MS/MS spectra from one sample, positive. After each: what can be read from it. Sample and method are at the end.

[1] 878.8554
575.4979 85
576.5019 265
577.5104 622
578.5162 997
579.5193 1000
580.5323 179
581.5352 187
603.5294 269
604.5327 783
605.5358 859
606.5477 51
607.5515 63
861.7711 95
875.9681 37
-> Tentative composition C56H112NO5+. Some main peaks are unassigned, so the spectrum may be mixed. RT 10.7 min.

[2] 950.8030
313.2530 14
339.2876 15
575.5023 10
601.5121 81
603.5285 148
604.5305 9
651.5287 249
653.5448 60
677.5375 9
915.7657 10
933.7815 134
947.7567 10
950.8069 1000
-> Tentative composition C61H106NO6+. What was isolated is the M+2 isotope of that ion. RT 10.4 min.

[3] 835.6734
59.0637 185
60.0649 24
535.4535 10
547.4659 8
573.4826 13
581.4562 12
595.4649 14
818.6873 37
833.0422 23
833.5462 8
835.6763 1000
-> Ion formula C52H92NaO6+; adduct and structure open. Another ion of the same compound would help confirm this. RT 9.9 min.

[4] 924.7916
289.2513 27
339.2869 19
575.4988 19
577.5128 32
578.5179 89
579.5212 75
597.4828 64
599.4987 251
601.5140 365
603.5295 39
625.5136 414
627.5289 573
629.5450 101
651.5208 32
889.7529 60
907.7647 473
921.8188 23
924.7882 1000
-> Tentative composition C59H104NO6+. What was isolated is the M+2 isotope of that ion. RT 10.3 min.

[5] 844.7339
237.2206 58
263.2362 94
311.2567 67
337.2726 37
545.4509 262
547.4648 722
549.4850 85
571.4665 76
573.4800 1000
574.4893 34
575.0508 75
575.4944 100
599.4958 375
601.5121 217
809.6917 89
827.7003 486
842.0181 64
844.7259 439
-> Ion formula C53H98NO6+; adduct and structure open. A better scan would help confirm this. RT 10.0 min.

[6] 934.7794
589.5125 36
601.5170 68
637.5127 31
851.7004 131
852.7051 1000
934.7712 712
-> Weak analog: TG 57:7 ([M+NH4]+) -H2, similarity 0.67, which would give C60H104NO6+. RT 10.2 min.

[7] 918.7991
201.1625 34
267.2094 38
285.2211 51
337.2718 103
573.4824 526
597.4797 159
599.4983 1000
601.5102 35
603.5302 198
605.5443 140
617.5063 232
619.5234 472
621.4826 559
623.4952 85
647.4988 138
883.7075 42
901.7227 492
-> Tentative composition C57H106NO7+. What was isolated is the M+2 isotope of that ion. RT 9.9 min.

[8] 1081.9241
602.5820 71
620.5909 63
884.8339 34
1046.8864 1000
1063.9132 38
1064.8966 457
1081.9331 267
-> Ion formula C64H125N2O10+; adduct and structure open. RT 9.9 min.

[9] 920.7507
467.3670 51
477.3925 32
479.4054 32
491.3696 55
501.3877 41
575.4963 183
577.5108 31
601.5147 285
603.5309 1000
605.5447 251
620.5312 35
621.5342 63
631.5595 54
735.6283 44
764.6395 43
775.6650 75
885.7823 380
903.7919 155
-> Tentative composition C59H100NO6+. RT 9.7 min.

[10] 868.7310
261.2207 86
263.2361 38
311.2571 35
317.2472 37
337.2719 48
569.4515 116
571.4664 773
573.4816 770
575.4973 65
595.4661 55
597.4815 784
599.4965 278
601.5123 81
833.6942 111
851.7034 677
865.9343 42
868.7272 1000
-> Tentative composition C55H96NO6+. What was isolated is the M+2 isotope of that ion. RT 9.9 min.

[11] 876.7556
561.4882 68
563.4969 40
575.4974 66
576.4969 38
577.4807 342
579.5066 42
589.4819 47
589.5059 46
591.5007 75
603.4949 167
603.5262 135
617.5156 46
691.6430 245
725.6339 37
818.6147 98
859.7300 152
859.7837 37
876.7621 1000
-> Ion formula C54H102NO7+; adduct and structure open. Class: Glycerolipids. A better scan would help confirm this. RT 9.5 min.
Peak formulas, by exact mass: 561.4882 C36H65O4+ | 576.4969 C36H66NO4+ | 577.4807 C36H65O5+ | 589.4819 C37H65O5+ | 591.5007 C37H67O5+ | 603.4949 C38H67O5+ | 617.5156 C39H69O5+ | 876.7621 C54H102NO7+ precursor

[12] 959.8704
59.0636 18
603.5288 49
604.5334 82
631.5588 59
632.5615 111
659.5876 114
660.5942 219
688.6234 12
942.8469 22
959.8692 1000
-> Tentative composition C60H115N2O6+. Another ion of the same compound would help confirm this. RT 11.1 min.
Peak formulas, by exact mass: 603.5288 C34H71N2O6+ | 604.5334 C38H70NO4+ | 631.5588 C36H75N2O6+ | 632.5615 C40H74NO4+ | 659.5876 C42H77NO4+• | 660.5942 C42H78NO4+ | 688.6234 C44H82NO4+ | 942.8469 C60H112NO6+ loss of NH3 | 959.8692 C60H115N2O6+ precursor

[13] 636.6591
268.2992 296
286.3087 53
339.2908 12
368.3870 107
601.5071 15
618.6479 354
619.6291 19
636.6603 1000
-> Ion formula C42H86NO2+; adduct and structure open. RT 9.4 min.
Peak formulas, by exact mass: 268.2992 C18H38N+ | 286.3087 C18H40NO+ | 368.3870 C24H50NO+ | 636.6603 C42H86NO2+ precursor

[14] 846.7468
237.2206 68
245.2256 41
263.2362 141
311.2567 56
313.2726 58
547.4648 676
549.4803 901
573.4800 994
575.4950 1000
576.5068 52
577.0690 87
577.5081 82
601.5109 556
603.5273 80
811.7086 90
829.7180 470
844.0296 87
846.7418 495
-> Tentative composition C53H98NO6+. What was isolated is the M+2 isotope of that ion. RT 10.2 min.

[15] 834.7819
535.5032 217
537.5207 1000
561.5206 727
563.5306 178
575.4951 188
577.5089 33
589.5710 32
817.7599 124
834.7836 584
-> Neutral losses: NH3 to 817.7599. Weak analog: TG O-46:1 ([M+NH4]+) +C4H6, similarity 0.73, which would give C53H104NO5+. RT 10.8 min.

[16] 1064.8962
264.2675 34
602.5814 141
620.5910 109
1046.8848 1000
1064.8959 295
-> Tentative composition C64H122NO10+. Another ion of the same compound would help confirm this. RT 9.8 min.

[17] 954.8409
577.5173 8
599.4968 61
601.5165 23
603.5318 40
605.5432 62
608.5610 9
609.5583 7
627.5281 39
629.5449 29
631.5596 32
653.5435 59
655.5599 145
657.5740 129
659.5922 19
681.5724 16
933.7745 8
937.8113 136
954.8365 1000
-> Tentative composition C61H110NO6+. What was isolated is the M+2 isotope of that ion. RT 10.8 min.

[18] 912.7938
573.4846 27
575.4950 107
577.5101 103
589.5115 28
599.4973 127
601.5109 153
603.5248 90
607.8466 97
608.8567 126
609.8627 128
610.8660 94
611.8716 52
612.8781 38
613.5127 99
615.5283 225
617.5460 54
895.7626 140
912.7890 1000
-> Tentative composition C58H104NO6+. What was isolated is the M+2 isotope of that ion. RT 10.5 min.

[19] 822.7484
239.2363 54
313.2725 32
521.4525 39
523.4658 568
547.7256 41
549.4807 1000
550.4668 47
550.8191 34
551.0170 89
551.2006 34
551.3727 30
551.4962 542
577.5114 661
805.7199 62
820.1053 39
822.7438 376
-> Tentative composition C51H100NO6+. This spectrum alone may not be enough to confirm it. RT 10.4 min.

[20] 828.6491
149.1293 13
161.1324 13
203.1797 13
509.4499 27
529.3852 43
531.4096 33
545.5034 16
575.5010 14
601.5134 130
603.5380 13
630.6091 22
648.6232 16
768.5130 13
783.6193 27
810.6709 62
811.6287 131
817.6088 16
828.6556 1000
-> Neutral losses: NH3 to 811.6287. Fragments with one fitting formula: 161.1324 C12H17+. RT 9.4 min.

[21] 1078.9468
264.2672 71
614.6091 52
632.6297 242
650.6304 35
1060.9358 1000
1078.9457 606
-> Tentative composition C66H126NO9+. What was isolated is the M+2 isotope of that ion. RT 10.4 min.

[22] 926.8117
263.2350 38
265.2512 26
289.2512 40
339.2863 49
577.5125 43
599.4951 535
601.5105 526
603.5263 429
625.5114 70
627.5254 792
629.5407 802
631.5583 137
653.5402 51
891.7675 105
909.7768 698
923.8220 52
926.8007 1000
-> Ion formula C59H108NO6+; adduct and structure open. RT 10.6 min.

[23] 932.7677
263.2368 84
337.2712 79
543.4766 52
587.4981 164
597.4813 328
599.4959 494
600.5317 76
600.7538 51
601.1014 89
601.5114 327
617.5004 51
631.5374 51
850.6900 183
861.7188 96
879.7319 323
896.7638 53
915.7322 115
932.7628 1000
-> Tentative composition C60H102NO6+. A better scan would help confirm this. RT 10.1 min.

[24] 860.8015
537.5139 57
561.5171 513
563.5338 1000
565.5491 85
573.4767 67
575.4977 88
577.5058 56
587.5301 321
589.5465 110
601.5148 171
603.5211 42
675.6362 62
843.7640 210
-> Tentative composition C55H106NO5+. A better scan would help confirm this. RT 10.9 min.

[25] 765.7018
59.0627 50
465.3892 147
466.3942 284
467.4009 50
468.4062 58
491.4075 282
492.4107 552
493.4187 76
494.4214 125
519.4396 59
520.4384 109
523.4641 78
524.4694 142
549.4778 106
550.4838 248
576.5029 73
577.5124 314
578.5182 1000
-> Ion formula C47H93N2O5+; adduct and structure open. Another ion of the same compound would help confirm this. RT 9.7 min.

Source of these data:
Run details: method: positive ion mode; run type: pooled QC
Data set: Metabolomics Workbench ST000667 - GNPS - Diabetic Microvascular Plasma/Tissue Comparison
